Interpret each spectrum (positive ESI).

{"Title": "S1", "PrecursorMz": 654.3319, "PrecursorCharge": "1+", "m_z": [637.3038, 588.7188, 581.2438, 525.1806, 310.8088, 265.7568, 171.8292, 139.8208, 115.9780], "abundance": [156, 54, 999, 288, 46, 49, 47, 49, 51], "annotation": ["C33H51O8P2+", "", "C29H43O8P2+", "C25H35O8P2+", "", "", "", "", ""]}
ID: Best ion formula, uncertain: C33H54NO8P2+. Retention 7.9 min.
Possible structures for C33H50O8P2 [M+NH4]+ (probability): CC(C)(C)c1ccc(OP2(=O)OCC3(CO2)COP(=O)(Oc2ccc(C(C)(C)C)cc2C(C)(C)C)OC3)c(C(C)(C)C)c1: 33% | something else: 67%

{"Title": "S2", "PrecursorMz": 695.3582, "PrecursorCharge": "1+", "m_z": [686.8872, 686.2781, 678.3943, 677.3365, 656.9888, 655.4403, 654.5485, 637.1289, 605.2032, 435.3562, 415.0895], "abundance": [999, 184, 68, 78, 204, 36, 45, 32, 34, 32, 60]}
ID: Best ion formula, uncertain: C35H57N2O8P2+. Another ion of the same compound would help confirm this. Some main peaks are unassigned, so the spectrum may be mixed. Retention 7.9 min.

{"Title": "S3", "PrecursorMz": 279.1595, "PrecursorCharge": "1+", "m_z": [279.1558, 261.2211, 149.0237, 109.1016], "abundance": [101, 51, 999, 45], "annotation": ["", "", "C8H5O3+", "C8H13+"]}
ID: Tentatively Dibutyl phthalate, CCCCOC(=O)c1ccccc1C(=O)OCCCC or a related isomer (C16H22O4, [M+H]+). Retention 8.0 min.
Possible structures for C16H22O4 [M+H]+ (probability): Dibutyl phthalate, CCCCOC(=O)c1ccccc1C(=O)OCCCC: 51% | Diisobutyl phthalate, CC(C)COC(=O)c1ccccc1C(=O)OCC(C)C: 7% | MEHP, CCCCC(CC)COC(=O)c1ccccc1C(=O)O: 5% | something else: 37%

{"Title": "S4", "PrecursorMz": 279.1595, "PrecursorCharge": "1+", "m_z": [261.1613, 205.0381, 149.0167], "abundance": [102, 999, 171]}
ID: Composition C16H23O4+; not identified further. This scan alone may not settle the call. Some main peaks are unassigned, so the spectrum may be mixed. Retention 8.0 min.

{"Title": "S5", "PrecursorMz": 637.3063, "PrecursorCharge": "1+", "m_z": [637.3066, 581.2443, 525.1811, 469.1185, 393.0875, 337.0249], "abundance": [136, 999, 387, 46, 169, 70], "annotation": ["C33H51O8P2+ precursor", "C29H43O8P2+", "C25H35O8P2+", "C21H27O8P2+", "C15H23O8P2+", "C11H15O8P2+"]}
ID: Best ion formula, uncertain: C33H51O8P2+. Another ion of the same compound would help confirm this. Retention 8.1 min.

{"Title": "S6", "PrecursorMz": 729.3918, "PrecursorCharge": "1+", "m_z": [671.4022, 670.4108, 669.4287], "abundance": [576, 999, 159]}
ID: No confident formula. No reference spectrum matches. Retention 8.2 min.

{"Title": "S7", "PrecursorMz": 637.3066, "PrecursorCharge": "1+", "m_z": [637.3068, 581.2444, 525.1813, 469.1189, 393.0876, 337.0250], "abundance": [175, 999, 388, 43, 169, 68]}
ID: Mass differences fit C4H8 to 581.2444. Tentative formulas, best first: C29H49O15+ 0.89. If right, neutral C29H48O15, [M+H]+. Under C29H49O15+: main product ions: 581.2444 C25H41O15+, 525.1813 C21H33O15+, 469.1189 C17H25O15+, 393.0876 C11H21O15+, 337.0250 C7H13O15+. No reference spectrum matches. Retention 8.3 min.

{"Title": "S8", "PrecursorMz": 279.1594, "PrecursorCharge": "1+", "m_z": [279.1562, 149.0238, 109.1016, 95.0855], "abundance": [130, 999, 33, 32], "annotation": ["C16H23O4+ precursor", "C8H5O3+", "", ""]}
ID: Tentatively Dibutyl phthalate, CCCCOC(=O)c1ccccc1C(=O)OCCCC or a related isomer (C16H22O4, [M+H]+). Retention 8.3 min.
Possible structures for C16H22O4 [M+H]+ (probability): Dibutyl phthalate, CCCCOC(=O)c1ccccc1C(=O)OCCCC: 51% | Diisobutyl phthalate, CC(C)COC(=O)c1ccccc1C(=O)OCC(C)C: 7% | MEHP, CCCCC(CC)COC(=O)c1ccccc1C(=O)O: 5% | something else: 37%

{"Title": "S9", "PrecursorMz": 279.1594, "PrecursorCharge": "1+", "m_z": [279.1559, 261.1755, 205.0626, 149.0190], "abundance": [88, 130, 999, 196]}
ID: Composition C16H23O4+; not identified further. This scan alone may not settle the call. Some main peaks are unassigned, so the spectrum may be mixed. Retention 8.3 min.

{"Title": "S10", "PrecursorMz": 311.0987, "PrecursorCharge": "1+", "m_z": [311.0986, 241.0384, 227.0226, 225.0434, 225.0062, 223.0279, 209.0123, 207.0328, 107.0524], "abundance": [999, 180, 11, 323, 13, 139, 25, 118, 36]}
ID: Likely siloxane background ion. Retention 8.4 min.

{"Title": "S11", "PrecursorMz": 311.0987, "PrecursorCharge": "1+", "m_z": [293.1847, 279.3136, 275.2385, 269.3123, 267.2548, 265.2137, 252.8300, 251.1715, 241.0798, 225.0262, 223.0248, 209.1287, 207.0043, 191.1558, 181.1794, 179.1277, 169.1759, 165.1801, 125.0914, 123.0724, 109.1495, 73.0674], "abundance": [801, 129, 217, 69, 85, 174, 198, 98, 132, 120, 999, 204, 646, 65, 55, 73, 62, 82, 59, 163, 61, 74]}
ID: Likely siloxane background ion. This scan alone may not settle the call. Retention 8.4 min.

{"Title": "S12", "PrecursorMz": 701.3596, "m_z": [701.3610, 402.2138, 401.2107, 371.2003, 301.1579, 245.0950, 241.0640, 189.0322], "abundance": [68, 183, 999, 48, 45, 295, 187, 81], "annotation": ["C35H59O10P2+ precursor", "", "C20H34O6P+", "", "", "C11H18O4P+", "", "C7H10O4P+"]}
ID: Best ion formula, uncertain: C35H59O10P2+. Retention 8.4 min.

{"Title": "S13", "PrecursorMz": 279.1593, "PrecursorCharge": "1+", "m_z": [279.1552, 191.1449, 149.0237, 125.0600, 123.1173, 109.1014], "abundance": [104, 33, 999, 44, 47, 37], "annotation": ["", "", "C8H5O3+", "C7H9O2+", "C9H15+", ""]}
ID: Tentatively Dibutyl phthalate, CCCCOC(=O)c1ccccc1C(=O)OCCCC or a related isomer (C16H22O4, [M+H]+). Class: Benzene and substituted derivatives. Retention 8.5 min.
Possible structures for C16H22O4 [M+H]+ (probability): Dibutyl phthalate, CCCCOC(=O)c1ccccc1C(=O)OCCCC: 51% | Diisobutyl phthalate, CC(C)COC(=O)c1ccccc1C(=O)OCC(C)C: 7% | MEHP, CCCCC(CC)COC(=O)c1ccccc1C(=O)O: 5% | something else: 37%

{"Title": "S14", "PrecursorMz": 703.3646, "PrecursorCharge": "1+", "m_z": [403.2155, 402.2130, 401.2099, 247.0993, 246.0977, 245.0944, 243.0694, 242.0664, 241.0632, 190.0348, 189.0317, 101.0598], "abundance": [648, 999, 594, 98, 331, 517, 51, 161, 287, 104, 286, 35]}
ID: Best ion formula, uncertain: C35H59O10P2+. The selected precursor is its M+2 isotope peak. Retention 8.5 min.

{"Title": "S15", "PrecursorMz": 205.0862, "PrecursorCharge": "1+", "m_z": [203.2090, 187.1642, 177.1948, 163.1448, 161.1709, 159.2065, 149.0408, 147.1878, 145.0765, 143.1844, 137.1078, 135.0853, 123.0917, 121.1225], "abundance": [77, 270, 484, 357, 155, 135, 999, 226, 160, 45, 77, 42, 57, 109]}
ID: Best ion formula, uncertain: C12H13O3+. This scan alone may not settle the call. Some main peaks are unassigned, so the spectrum may be mixed. Retention 8.6 min.

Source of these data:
Source: Homo sapiens
MS platform: LTQ Velos ETD
Material: cerebrospinal fluid
Method: lipidomics LC-MS/MS positive mode
Clinical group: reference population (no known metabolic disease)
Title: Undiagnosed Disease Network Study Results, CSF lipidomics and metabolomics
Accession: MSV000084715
